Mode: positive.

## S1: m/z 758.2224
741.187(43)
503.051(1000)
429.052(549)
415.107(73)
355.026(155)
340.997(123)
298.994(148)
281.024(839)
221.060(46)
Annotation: Reads as siloxane background ion. This scan alone may not settle the call. (p = 0.93). Retention 22.6 min.

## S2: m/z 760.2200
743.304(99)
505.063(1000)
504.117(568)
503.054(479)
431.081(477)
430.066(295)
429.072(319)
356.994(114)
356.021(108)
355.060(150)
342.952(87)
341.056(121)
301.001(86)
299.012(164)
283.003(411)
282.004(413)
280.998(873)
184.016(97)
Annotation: Reads as siloxane background ion. This scan alone may not settle the call. (p = 0.93). Retention 22.7 min.

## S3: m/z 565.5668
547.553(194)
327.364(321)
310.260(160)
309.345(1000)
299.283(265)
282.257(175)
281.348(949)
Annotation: The ion is C36H73N2O2+. This scan alone may not settle the call. Some main peaks are unassigned, so the spectrum may be mixed. Retention 22.7 min.

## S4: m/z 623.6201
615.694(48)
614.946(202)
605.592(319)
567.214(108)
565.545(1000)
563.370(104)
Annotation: Reads as inorganic or metal-containing ion. This scan alone may not settle the call. (p = 0.78). Retention 22.8 min.

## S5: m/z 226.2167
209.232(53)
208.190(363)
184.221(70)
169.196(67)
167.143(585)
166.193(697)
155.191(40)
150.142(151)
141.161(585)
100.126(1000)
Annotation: Losses from the precursor: C3H9N to 167.143. Low-mass fragments fit 169.196 C12H25+, 167.143 C11H19O+. No formula scored well. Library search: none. Retention 22.9 min.

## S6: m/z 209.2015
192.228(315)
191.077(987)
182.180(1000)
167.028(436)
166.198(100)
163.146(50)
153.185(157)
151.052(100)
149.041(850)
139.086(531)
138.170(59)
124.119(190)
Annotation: The ion is C13H25N2+. This scan alone may not settle the call. Retention 23.0 min.

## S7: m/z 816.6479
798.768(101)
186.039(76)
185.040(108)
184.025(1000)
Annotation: Best ion formula, uncertain: C46H91NO8P+. Retention 23.0 min.

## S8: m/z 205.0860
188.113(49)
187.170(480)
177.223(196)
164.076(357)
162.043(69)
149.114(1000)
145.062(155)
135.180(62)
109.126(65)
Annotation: The ion is C12H13O3+. This scan alone may not settle the call. Some main peaks are unassigned, so the spectrum may be mixed. Retention 23.0 min.

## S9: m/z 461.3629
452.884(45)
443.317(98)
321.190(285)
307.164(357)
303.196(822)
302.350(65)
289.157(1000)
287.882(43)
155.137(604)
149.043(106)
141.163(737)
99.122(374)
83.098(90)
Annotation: The ion is C29H49O4+. This scan alone may not settle the call. Some main peaks are unassigned, so the spectrum may be mixed. Retention 23.0 min.

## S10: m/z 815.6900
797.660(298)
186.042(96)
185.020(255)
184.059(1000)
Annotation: Best ion formula, uncertain: C47H94N2O6P+. What was isolated is the M+2 isotope of that ion. Retention 23.0 min.

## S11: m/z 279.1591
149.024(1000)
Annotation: Ion C16H23O4+, likely [M+H]+ of C16H22O4; structure open. (p = 0.83). Retention 23.1 min.
Ranked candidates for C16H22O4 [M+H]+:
  Dibutyl phthalate, CCCCOC(=O)c1ccccc1C(=O)OCCCC: 0.30
  Diisobutyl phthalate, CC(C)COC(=O)c1ccccc1C(=O)OCC(C)C: 0.06
  Octyl hydrogen phthalate, CCCCCCCCOC(=O)c1ccccc1C(=O)O: 0.06
  not listed: 0.58

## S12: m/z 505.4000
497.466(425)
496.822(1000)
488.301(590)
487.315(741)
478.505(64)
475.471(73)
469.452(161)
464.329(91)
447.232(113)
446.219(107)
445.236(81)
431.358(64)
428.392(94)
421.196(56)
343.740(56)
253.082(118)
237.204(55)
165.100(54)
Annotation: Best ion formula, uncertain: C30H53N2O4+. This scan alone may not settle the call. Retention 23.1 min.

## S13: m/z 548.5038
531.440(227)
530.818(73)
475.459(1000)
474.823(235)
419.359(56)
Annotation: The ion is C35H66NO3+. This scan alone may not settle the call. Some main peaks are unassigned, so the spectrum may be mixed. Retention 23.2 min.

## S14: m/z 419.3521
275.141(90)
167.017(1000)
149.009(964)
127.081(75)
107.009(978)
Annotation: Best ion formula, uncertain: C27H47O3+. This scan alone may not settle the call. Some main peaks are unassigned, so the spectrum may be mixed. Retention 23.3 min.

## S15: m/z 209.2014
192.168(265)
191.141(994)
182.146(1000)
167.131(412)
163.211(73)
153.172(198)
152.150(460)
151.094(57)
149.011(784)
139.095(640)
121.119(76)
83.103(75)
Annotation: The ion is C13H25N2+. This scan alone may not settle the call. Retention 23.4 min.

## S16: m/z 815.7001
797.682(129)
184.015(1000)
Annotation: The ion is C47H96N2O6P+. This scan alone may not settle the call. Retention 23.4 min.

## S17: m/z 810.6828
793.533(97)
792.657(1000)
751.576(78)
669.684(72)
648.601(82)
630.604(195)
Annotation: Best ion formula, uncertain: C48H92NO8+. Some main peaks are unassigned, so the spectrum may be mixed. Retention 23.5 min.

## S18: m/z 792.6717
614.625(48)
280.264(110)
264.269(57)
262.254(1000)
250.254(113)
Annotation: Peaks explained: 280.264 C18H34NO+, 264.269 C18H34N+, 262.254 C18H32N+, 250.254 C17H32N+. A weak lead: HexCer 42:2;O2, C48H91NO8, [M+H-H2O]+. (p = 0.61). Retention 23.5 min.

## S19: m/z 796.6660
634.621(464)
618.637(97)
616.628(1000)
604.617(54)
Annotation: The ion is C47H90NO8+. This scan alone may not settle the call. Retention 23.6 min.

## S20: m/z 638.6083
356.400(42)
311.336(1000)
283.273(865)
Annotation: Best ion formula, uncertain: C40H80NO4+. Some main peaks are unassigned, so the spectrum may be mixed. Retention 23.6 min.

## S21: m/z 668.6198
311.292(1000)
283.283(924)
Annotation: The ion is C41H82NO5+. This scan alone may not settle the call. Retention 23.7 min.

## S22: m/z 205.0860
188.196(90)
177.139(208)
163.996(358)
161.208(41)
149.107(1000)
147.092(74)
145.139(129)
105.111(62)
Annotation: Best ion formula, uncertain: C12H13O3+. This scan alone may not settle the call. Some main peaks are unassigned, so the spectrum may be mixed. Retention 23.7 min.

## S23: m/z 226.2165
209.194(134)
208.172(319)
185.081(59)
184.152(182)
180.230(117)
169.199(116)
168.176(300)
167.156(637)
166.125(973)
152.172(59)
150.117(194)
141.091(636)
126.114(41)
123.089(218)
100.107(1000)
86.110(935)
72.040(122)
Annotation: The ion is C14H28NO+. This scan alone may not settle the call. Retention 23.9 min.

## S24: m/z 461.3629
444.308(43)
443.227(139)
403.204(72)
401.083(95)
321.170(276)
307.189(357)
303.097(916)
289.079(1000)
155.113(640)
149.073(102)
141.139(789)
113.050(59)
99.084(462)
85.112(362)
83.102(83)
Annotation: The ion is C29H49O4+. This scan alone may not settle the call. Some main peaks are unassigned, so the spectrum may be mixed. Retention 24.0 min.

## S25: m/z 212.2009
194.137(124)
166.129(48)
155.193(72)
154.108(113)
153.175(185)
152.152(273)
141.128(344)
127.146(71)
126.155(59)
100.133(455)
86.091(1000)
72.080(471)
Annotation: Best ion formula, uncertain: C13H26NO+. This scan alone may not settle the call. Some main peaks are unassigned, so the spectrum may be mixed. Retention 24.0 min.

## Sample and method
Source: Homo sapiens
MS platform: LTQ Velos ETD
Sample metadata: method: lipidomics LC-MS/MS positive mode; clinical group: reference population (no known metabolic disease); material: cerebrospinal fluid
Project: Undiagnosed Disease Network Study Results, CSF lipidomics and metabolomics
